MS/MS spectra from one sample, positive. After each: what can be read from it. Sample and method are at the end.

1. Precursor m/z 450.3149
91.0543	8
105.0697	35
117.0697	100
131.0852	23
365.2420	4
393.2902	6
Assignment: Tentative formulas, best first: C33H40N+ (66% of fragment height). Assuming C33H40N+: assigned ions: 131.0852 C10H11+, 117.0697 C9H9+, 105.0697 C8H9+, 91.0543 C7H7+. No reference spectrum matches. Eluted at 1787 s.

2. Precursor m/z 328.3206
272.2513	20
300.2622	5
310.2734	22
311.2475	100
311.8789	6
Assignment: Ion formula probably C20H42NO2+. Much of the strong signal is not assigned to this ion. Eluted at 1477 s.

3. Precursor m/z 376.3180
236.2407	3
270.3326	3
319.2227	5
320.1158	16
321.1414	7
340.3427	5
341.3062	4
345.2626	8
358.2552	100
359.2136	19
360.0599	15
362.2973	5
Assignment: Ion formula probably C22H43NNaO2+. This ion alone may not settle the call. Much of the strong signal is not assigned to this ion. Eluted at 1276 s.

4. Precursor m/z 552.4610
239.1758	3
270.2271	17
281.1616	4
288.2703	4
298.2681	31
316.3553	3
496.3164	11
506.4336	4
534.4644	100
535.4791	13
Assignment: Ion formula probably C33H62NO5+. A better scan would help confirm this. Eluted at 1620 s.

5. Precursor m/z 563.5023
93.0699	8	C7H9+
95.0855	66	C7H11+
97.1011	32	C7H13+
107.0854	9	C8H11+
109.1011	41	C8H13+
111.1167	15	C8H15+
121.1010	28	C9H13+
123.1166	25	C9H15+
135.1167	28	C10H15+
137.1323	13	C10H17+
149.1323	12	C11H17+
151.1480	6	C11H19+
233.2260	7	C17H29+
239.2366	10	C16H31O+
251.2364	15	C17H31O+
270.2779	6
271.2824	5
563.5030	100	precursor
Assignment: Ion formula probably C36H67O4+. Eluted at 1532 s.

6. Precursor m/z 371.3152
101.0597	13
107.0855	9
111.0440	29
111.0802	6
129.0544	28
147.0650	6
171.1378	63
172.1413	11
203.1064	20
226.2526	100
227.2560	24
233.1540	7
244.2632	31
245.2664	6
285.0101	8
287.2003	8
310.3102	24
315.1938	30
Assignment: Small ions: 171.1378 C10H19O2+, 129.0544 C6H9O3+, 111.0802 C7H11O+, 111.0440 C6H7O2+, 107.0855 C8H11+, 101.0597 C5H9O2+. Formula: undetermined. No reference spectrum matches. Eluted at 1687 s.

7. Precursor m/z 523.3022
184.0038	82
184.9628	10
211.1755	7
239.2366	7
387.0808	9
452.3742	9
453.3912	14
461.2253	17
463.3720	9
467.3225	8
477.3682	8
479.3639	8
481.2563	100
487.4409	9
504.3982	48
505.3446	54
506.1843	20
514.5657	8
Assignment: Ion formula probably C30H44NaO6+. Eluted at 953 s.

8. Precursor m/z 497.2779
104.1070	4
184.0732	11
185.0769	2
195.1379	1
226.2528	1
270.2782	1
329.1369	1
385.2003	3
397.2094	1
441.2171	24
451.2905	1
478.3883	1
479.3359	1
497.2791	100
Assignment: Precursor loses C4H8 to 441.2171. Small ions: 104.1070 C5H14NO+. Often a marker: 104.1070 (choline); isomers are possible. Formula: undetermined. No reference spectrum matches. Eluted at 1157 s.

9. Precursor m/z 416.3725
114.0912	5	C6H12NO+
119.0854	9	C9H11+
120.0889	5
132.1018	100	C6H14NO2+
150.1123	4
297.2787	4
311.2943	81	C20H39O2+
416.3732	42	precursor
Assignment: Tentatively CCCCCCCCCCCCCCCCCC(=O)OCCN(CCO)CCO or a related isomer (C24H49NO4, [M+H]+). Class: Fatty Acyls. Eluted at 1606 s.
Structure candidates for C24H49NO4 [M+H]+, most likely first: CCCCCCCCCCCCCCCCCC(=O)OCCN(CCO)CCO (0.63); not listed (0.37)

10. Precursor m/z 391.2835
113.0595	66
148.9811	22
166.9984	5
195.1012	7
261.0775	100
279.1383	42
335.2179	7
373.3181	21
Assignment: Ion formula probably C24H39O4+. Much of the strong signal is not assigned to this ion. Eluted at 1527 s.

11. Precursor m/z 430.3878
159.1015	10	C8H15O3+
171.1380	2
174.1487	3	C9H20NO2+
270.2789	2
288.2889	3	C17H38NO2+
297.2783	3	C19H37O2+
298.3102	53	C19H40NO+
311.2943	13	C20H39O2+
316.3204	6	C19H42NO2+
360.0281	2
373.1914	3
374.1957	7
430.3885	100	precursor
Assignment: Ion formula probably C25H52NO4+. Eluted at 1632 s.

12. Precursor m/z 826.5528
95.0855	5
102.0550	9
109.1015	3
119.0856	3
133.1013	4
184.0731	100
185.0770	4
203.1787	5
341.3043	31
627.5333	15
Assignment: Small ions: 102.0550 C4H8NO2+, 95.0855 C7H11+. Formula: undetermined. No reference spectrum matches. Eluted at 1815 s.

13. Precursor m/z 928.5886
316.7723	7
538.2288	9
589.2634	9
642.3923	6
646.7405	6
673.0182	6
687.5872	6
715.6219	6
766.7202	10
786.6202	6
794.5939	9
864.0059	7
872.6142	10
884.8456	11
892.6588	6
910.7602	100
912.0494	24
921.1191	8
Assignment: Ion formula probably C49H87NO13P+. Much of the strong signal is not assigned to this ion. Eluted at 1576 s.

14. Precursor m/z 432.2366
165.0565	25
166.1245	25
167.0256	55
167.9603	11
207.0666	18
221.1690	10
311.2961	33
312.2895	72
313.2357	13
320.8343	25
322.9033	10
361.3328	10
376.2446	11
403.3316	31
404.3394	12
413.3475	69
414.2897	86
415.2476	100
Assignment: Ion formula probably C24H34NO6+. A better scan would help confirm this. Much of the strong signal is not assigned to this ion. Eluted at 1934 s.

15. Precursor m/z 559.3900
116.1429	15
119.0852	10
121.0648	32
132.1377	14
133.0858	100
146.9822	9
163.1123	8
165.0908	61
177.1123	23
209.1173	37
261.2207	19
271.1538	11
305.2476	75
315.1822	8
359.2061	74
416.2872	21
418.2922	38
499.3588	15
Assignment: Small ions: 163.1123 C11H15O+, 133.0858 C6H13O3+, 132.1377 C7H18NO+, 121.0648 C8H9O+, 119.0852 C9H11+, 116.1429 C7H18N+. Often a marker: 133.0858 (polyethylene glycol unit); isomers are possible. Formula: undetermined. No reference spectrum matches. Eluted at 993 s.

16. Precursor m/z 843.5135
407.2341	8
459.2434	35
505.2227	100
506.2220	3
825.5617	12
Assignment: Ion formula probably C46H77NaO10P+. A better scan would help confirm this. Eluted at 1445 s.

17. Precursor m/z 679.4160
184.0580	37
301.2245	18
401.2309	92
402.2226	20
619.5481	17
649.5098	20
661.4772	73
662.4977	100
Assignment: Ion formula probably C39H60NaO8+. This ion alone may not settle the call. Eluted at 1165 s.

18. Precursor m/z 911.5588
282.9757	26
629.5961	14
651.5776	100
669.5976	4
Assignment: The ion is C47H85NaO13P+. A better scan would help confirm this. Eluted at 1723 s.

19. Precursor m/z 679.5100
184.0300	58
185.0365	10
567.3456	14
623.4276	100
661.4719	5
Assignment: Ion formula probably C36H73NO8P+. What was isolated is the M+1 isotope of that ion. Eluted at 1977 s.

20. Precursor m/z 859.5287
282.9767	100
577.5539	41
599.5303	45
603.3846	3
617.5447	6	C38H74NaO4+
840.6212	3
841.6557	4
Assignment: Likely formula C43H81O13P ([M+Na]+, ion C43H81NaO13P+). A better scan would help confirm this. Eluted at 1576 s.

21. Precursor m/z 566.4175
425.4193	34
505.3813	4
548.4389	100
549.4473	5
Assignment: The ion is C29H61NO7P+. A better scan would help confirm this. Much of the strong signal is not assigned to this ion. Eluted at 2038 s.

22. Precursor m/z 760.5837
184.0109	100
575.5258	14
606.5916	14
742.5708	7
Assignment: Ion formula probably C42H83NO8P+. A better scan would help confirm this. Much of the strong signal is not assigned to this ion. Eluted at 1631 s.

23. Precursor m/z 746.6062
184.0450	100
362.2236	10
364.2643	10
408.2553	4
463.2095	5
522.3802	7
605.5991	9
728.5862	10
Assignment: Ion formula probably C42H85NO7P+. Eluted at 1909 s.

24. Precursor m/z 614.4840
97.1010	5	C7H13+
117.0910	8	C6H13O2+
119.0853	8	C9H11+
131.0707	4	C6H11O3+
133.0857	100	C6H13O3+
177.1120	24	C8H17O4+
200.2369	13	C13H30N+
507.3310	3
508.3312	6
536.9698	5
Assignment: Likely formula C31H64O10 ([M+NH4]+, ion C31H68NO10+). Class: Organooxygen compounds. Eluted at 1090 s.
Structure candidates for C31H64O10 [M+NH4]+, most likely first: CCCCCCCCCCCCCOCCOCCOCCOCCOCCOCCOCCOCCOCCO (0.41); CC(C)CCCCCCCCCCOCCOCCOCCOCCOCCOCCOCCOCCOCCO (0.10); CCCCCCCCCCC(C)COCCOCCOCCOCCOCCOCCOCCOCCOCCO (0.04); not listed (0.45)

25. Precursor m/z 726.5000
146.9816	100	C2H5NaO4P+
184.0730	58
260.9020	3
407.3104	3
489.1136	3
521.4562	47	C33H61O4+
543.4372	75	C33H60NaO4+
667.4215	11
726.4995	6	precursor
Assignment: Likely formula C38H74NO8P ([M+Na]+, ion C38H74NNaO8P+). Class: Glycerophospholipids. Eluted at 1973 s.

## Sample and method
Source: Homo sapiens
Acquired on: LTQ Orbitrap Velos
Preparation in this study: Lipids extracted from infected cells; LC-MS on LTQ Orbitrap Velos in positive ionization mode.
Material: cells
Method: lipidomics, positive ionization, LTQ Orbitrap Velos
Strain: 2B4
Dose: MOI 5
Treatment: mock infection
Time: 12 h post-infection
Title: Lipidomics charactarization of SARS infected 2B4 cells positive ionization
Keywords: proteomics
MassIVE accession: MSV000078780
